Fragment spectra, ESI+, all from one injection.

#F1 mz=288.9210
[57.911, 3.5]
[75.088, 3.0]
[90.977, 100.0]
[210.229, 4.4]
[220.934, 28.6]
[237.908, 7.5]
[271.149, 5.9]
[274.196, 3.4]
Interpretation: Reads as inorganic or metal-containing ion. Eluted at 157 s.

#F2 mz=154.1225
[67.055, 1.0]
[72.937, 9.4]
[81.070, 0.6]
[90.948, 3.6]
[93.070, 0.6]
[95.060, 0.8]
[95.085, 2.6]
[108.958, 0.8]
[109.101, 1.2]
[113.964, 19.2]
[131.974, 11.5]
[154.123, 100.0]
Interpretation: Ion formula C9H16NO+; adduct and structure open. Eluted at 158 s.

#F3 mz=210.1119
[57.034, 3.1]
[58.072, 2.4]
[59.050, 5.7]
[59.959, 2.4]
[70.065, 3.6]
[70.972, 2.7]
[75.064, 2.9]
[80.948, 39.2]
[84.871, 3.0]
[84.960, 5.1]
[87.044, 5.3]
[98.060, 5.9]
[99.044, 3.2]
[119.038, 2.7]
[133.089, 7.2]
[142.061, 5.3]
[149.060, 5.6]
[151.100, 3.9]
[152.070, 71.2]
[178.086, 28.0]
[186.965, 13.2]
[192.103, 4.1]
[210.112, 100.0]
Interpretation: C11H16NO3+; most likely C11H15NO3 as [M+H]+. No structure assigned. Eluted at 157 s.

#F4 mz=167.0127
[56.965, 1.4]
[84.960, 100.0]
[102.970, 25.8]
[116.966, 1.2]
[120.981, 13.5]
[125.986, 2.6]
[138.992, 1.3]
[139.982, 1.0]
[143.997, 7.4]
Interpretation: Reads as inorganic or metal-containing ion. Eluted at 161 s.

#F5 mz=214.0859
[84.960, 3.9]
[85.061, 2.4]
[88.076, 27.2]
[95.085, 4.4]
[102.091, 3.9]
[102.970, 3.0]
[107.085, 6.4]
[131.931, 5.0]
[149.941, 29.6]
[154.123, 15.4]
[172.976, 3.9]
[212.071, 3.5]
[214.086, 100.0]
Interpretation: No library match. No confident formula. Eluted at 159 s.

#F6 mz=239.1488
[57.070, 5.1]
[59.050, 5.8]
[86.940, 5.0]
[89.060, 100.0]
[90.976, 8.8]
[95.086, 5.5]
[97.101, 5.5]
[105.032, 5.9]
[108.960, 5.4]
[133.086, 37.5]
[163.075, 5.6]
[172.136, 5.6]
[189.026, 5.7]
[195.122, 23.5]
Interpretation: [M+H]+ of C10H22O6, probably pentaethylene glycol, OCCOCCOCCOCCOCCO. Class: Organooxygen compounds. A better scan would help confirm this. Eluted at 160 s.
Candidates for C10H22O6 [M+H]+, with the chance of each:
- 0.82 pentaethylene glycol, OCCOCCOCCOCCOCCO
- 0.18 something else

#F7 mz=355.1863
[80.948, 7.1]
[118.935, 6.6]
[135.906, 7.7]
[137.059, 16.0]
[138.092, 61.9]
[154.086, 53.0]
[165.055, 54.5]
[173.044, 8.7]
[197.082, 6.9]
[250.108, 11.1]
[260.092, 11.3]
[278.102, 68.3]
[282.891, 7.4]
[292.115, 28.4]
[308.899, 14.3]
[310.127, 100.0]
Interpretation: Best ion formula, uncertain: C17H27N2O6+. Eluted at 158 s.

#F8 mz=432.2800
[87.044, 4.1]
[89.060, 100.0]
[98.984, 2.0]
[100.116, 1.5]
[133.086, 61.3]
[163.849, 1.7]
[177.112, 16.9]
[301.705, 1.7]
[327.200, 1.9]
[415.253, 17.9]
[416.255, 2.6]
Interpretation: [M+NH4]+ of C18H38O10, probably Nonaethylene glycol, OCCOCCOCCOCCOCCOCCOCCOCCOCCO. Eluted at 159 s.
Candidates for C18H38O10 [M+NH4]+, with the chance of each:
- 0.88 Nonaethylene glycol, OCCOCCOCCOCCOCCOCCOCCOCCOCCO
- 0.12 something else

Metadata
Acquired on: Q Exactive
Sample: material: standard mix; run type: standard; method: C18 RP UHPLC positive, Q Exactive
Study: Neurogerm Core buffer-stored samples.
Accession: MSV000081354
